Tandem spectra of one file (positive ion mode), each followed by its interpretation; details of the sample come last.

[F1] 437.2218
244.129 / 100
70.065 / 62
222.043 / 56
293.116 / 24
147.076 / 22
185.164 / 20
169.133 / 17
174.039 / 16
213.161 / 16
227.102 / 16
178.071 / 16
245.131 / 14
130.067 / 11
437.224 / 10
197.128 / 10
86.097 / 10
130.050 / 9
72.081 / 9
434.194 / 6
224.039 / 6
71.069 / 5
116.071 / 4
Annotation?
Low-mass fragments fit 147.076 C5H11N2O3+, 130.050 C5H8NO3+, 86.097 C5H12N+, 72.081 C4H10N+, 70.065 C4H8N+. Commonly read as 70.065 (proline immonium), though other structures fit. Retention time: 381 s.

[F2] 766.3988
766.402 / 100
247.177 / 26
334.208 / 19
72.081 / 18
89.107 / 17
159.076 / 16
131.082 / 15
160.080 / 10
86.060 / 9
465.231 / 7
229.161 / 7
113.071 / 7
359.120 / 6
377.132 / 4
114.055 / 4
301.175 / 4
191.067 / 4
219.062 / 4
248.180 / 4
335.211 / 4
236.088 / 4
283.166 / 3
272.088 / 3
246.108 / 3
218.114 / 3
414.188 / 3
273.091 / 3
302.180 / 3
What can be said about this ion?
Best ion formula, uncertain: C31H57N8O14+. The selected precursor is its M+1 isotope peak. Confidence 0.51. Retention time: 281 s.

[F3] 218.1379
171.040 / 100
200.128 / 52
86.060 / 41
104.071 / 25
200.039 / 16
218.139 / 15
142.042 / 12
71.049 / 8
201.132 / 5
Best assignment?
Best ion formula, uncertain: C10H20NO4+. Retention time: 215 s.

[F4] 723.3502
723.350 / 100 C28H51N8O14+ precursor
721.405 / 29
159.076 / 24 C6H11N2O3+
233.160 / 18 C9H21N4O3+
320.192 / 17 C12H26N5O5+
72.080 / 13 C4H10N+
131.081 / 12 C5H11N2O2+
89.107 / 12 C4H13N2+
231.181 / 8 C10H23N4O2+
451.213 / 8
184.144 / 8 C9H18N3O+
272.087 / 7
86.060 / 6 C4H8NO+
318.213 / 5 C13H28N5O4+
98.060 / 5 C5H8NO+
117.065 / 5 C4H9N2O2+
273.144 / 5 C12H21N2O5+
191.065 / 4 C6H11N2O5+
216.133 / 4 C9H18N3O3+
255.134 / 4
219.060 / 4 C7H11N2O6+
70.065 / 4 C4H8N+
201.050 / 4 C7H9N2O5+
449.235 / 4
386.154 / 3
114.054 / 3 C5H8NO2+
230.112 / 3 C9H16N3O4+
345.103 / 3
Best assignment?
Best ion formula, uncertain: C28H51N8O14+. Confidence 0.67. Retention time: 229 s.

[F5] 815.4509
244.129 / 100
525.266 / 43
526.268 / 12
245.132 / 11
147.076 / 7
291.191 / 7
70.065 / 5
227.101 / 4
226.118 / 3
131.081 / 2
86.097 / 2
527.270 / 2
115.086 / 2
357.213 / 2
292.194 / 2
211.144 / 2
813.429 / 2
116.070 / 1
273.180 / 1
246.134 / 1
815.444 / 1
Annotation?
Low-mass fragments fit 147.076 C5H11N2O3+, 70.065 C4H8N+. Retention time: 232 s.

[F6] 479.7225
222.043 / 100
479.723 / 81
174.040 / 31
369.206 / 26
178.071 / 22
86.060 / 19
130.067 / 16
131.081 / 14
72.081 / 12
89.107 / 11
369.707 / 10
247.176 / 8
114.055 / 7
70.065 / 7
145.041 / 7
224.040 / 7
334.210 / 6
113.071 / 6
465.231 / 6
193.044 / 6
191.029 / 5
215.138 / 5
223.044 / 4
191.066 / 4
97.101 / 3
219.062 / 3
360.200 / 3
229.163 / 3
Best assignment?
Low-mass fragments fit 131.081 C5H11N2O2+, 114.055 C5H8NO2+, 113.071 C5H9N2O+, 89.107 C4H13N2+, 86.060 C4H8NO+, 72.081 C4H10N+, 70.065 C4H8N+. Retention time: 333 s.

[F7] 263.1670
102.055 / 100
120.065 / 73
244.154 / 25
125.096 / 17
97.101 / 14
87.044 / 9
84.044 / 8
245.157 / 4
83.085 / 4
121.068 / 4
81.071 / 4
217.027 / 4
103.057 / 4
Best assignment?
Low-mass fragments fit 97.101 C7H13+, 87.044 C4H7O2+. Retention time: 349 s.

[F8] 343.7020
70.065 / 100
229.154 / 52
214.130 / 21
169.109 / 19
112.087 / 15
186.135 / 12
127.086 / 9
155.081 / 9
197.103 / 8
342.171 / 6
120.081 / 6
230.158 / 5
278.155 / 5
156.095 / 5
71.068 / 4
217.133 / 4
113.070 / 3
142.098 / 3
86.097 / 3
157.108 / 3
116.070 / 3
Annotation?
Low-mass fragments fit 127.086 C6H11N2O+, 120.081 C8H10N+, 70.065 C4H8N+. Commonly read as 70.065 (proline immonium), though other structures fit. Retention time: 316 s.

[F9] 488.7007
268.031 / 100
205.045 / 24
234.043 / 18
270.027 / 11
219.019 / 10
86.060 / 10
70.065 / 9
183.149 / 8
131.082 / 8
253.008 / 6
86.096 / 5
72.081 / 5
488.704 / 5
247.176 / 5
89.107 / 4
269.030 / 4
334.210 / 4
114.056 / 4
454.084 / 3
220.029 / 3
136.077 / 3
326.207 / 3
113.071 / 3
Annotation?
Low-mass fragments fit 86.096 C5H12N+, 86.060 C4H8NO+, 70.065 C4H8N+. Retention time: 375 s.

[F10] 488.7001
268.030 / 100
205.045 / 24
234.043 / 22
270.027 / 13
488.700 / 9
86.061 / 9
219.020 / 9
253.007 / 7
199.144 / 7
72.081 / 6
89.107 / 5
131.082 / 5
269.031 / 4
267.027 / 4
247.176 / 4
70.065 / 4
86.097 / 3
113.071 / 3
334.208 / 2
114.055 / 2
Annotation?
Low-mass fragments fit 86.061 C4H8NO+, 72.081 C4H10N+. Retention time: 313 s.

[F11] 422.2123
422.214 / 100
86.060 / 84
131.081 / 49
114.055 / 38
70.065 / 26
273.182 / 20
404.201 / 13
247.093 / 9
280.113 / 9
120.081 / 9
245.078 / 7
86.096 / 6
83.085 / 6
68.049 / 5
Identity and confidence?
Neutral losses: H2O to 404.201. Tentative formulas, best first: C17H32N3O9+ 0.57. The first would be C17H31N3O9 as [M+H]+. Under C17H32N3O9+: fragment formulas: 404.201 C17H30N3O8+, 280.113 C9H18N3O7+, 273.182 C13H25N2O4+, 247.093 C9H15N2O6+, 131.081 C5H11N2O2+, 120.081 C8H10N+, 114.055 C5H8NO2+, 86.096 C5H12N+, 86.060 C4H8NO+, 83.085 C6H11+, 70.065 C4H8N+, 68.049 C4H6N+. Retention time: 244 s.

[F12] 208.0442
190.035 / 100 C7H12NOS2+
208.045 / 20 C7H14NO2S2+ precursor
132.037 / 20
113.033 / 10
142.031 / 8
160.041 / 8
103.040 / 7
88.020 / 7
146.013 / 7
69.052 / 7
161.035 / 6
175.011 / 5
115.048 / 5
What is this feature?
Best ion formula, uncertain: C7H14NO2S2+. Confidence 0.61. Retention time: 293 s.
Possible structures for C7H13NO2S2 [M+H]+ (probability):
- CSC(=NCCCC(=O)O)SC (in silico) 0.17
- not listed 0.83

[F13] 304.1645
159.091 / 100 C10H11N2+
132.080 / 52 C9H10N+
287.139 / 37 C16H19N2O3+
144.080 / 24 C10H10N+
217.064 / 18
160.093 / 17
130.065 / 17 C9H8N+
170.060 / 15 C11H8NO+
285.123 / 14
142.066 / 12
304.164 / 12 C16H22N3O3+ precursor
202.041 / 11
70.065 / 10 C4H8N+
116.071 / 10 C5H10NO2+
288.142 / 9
84.081 / 7 C5H10N+
131.081 / 6 C5H11N2O2+
114.055 / 5 C5H8NO2+
129.101 / 5
72.081 / 5 C4H10N+
110.073 / 5
302.149 / 5
286.124 / 5
133.085 / 5
98.060 / 4 C5H8NO+
86.096 / 4 C5H12N+
117.057 / 4
86.059 / 4 C4H8NO+
Annotation?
Tentatively tryptophylvaline, CC(C)C(NC(=O)C(N)Cc1c[nH]c2ccccc12)C(=O)O or a related isomer (C16H21N3O3, [M+H]+). Confidence 0.52. Retention time: 111 s.
Possible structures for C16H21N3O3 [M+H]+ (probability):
- tryptophylvaline, CC(C)C(NC(=O)C(N)Cc1c[nH]c2ccccc12)C(=O)O 0.50
- not listed 0.50

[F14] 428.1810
120.081 / 100 C8H10N+
263.103 / 27 C13H15N2O4+
166.086 / 14 C9H12NO2+
281.113 / 11 C13H17N2O5+
235.108 / 10 C12H15N2O3+
121.084 / 9
70.065 / 8 C4H8N+
428.180 / 7 C22H26N3O6+ precursor
264.106 / 6
86.096 / 4 C5H12N+
103.054 / 4 C8H7+
217.096 / 3
230.113 / 3
Which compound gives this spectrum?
Tentatively Phe-Asp-Phe, NC(Cc1ccccc1)C(=O)NC(CC(=O)O)C(=O)NC(Cc1ccccc1)C(=O)O or a related isomer (C22H25N3O6, [M+H]+). Confidence 0.66. Retention time: 321 s.
Possible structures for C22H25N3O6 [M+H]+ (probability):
- Phe-Asp-Phe, NC(Cc1ccccc1)C(=O)NC(CC(=O)O)C(=O)NC(Cc1ccccc1)C(=O)O 0.66
- not listed 0.34

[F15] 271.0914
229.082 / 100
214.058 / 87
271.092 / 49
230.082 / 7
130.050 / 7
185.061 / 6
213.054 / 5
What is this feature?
Neutral losses: C2H2O to 229.082. Tentative formulas, best first: C11H15N2O6+ 0.62. The first would be C11H14N2O6 as [M+H]+. Under C11H15N2O6+: peaks explained: 229.082 C9H13N2O5+, 130.050 C5H8NO3+. Retention time: 289 s.

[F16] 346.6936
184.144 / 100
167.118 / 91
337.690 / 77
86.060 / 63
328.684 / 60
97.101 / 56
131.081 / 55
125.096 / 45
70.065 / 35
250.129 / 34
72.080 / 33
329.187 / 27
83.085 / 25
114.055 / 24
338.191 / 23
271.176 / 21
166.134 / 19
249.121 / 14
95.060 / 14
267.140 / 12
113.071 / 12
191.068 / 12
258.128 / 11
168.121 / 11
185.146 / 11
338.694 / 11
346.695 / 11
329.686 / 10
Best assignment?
Neutral losses: H2O to 328.684. Low-mass fragments fit 131.081 C5H11N2O2+, 125.096 C8H13O+, 114.055 C5H8NO2+, 113.071 C5H9N2O+, 97.101 C7H13+, 95.060 C5H7N2+, 86.060 C4H8NO+, 83.085 C6H11+, 72.080 C4H10N+, 70.065 C4H8N+. Commonly read as 70.065 (proline immonium), though other structures fit. Retention time: 116 s.

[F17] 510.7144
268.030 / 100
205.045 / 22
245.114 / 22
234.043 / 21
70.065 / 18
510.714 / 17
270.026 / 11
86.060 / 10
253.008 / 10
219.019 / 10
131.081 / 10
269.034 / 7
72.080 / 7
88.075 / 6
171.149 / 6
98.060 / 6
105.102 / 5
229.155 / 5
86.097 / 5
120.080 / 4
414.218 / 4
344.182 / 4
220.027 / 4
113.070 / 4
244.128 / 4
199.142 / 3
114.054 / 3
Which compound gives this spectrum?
Low-mass fragments fit 171.149 C9H19N2O+, 131.081 C5H11N2O2+, 105.102 C4H13N2O+, 88.075 C4H10NO+, 86.060 C4H8NO+, 72.080 C4H10N+, 70.065 C4H8N+. Commonly read as 70.065 (proline immonium), though other structures fit. Retention time: 379 s.

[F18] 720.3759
720.376 / 100 C30H54N7O13+ precursor
184.144 / 76 C9H18N3O+
167.117 / 23 C9H15N2O+
159.076 / 14 C6H11N2O3+
702.366 / 10 C30H52N7O12+
185.146 / 10
291.191 / 10
72.081 / 10 C4H10N+
247.177 / 10 C10H23N4O3+
271.176 / 9 C12H23N4O3+
89.107 / 8 C4H13N2+
131.081 / 8 C5H11N2O2+
227.066 / 8 C9H11N2O5+
560.266 / 8 C22H38N7O10+
334.206 / 7 C13H28N5O5+
86.060 / 5 C4H8NO+
428.215 / 5 C18H30N5O7+
718.360 / 5
703.366 / 5
114.054 / 3 C5H8NO2+
113.071 / 3 C5H9N2O+
331.124 / 3
199.071 / 3 C8H11N2O4+
296.087 / 3
168.120 / 3
313.113 / 3
200.139 / 3 C9H18N3O2+
70.065 / 3
What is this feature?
Best ion formula, uncertain: C30H54N7O13+. Confidence 0.63. Retention time: 257 s.

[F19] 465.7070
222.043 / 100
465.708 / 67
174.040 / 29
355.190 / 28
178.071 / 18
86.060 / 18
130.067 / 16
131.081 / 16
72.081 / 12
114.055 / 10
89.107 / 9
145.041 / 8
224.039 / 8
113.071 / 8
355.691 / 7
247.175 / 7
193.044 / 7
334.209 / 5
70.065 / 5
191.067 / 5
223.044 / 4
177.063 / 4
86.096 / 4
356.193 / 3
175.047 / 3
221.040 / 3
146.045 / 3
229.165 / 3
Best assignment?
Low-mass fragments fit 131.081 C5H11N2O2+, 114.055 C5H8NO2+, 113.071 C5H9N2O+, 89.107 C4H13N2+, 86.060 C4H8NO+, 72.081 C4H10N+, 70.065 C4H8N+. Retention time: 262 s.

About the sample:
Sample origin: Burkholderia cenocepacia
Instrument: impact II
This injection: genotype: hmgA mutant (pyomelanin-producing); method: positive mode, impact II; strain: K56-2; extract: C18 SPE; medium: M9 minimal medium
Project: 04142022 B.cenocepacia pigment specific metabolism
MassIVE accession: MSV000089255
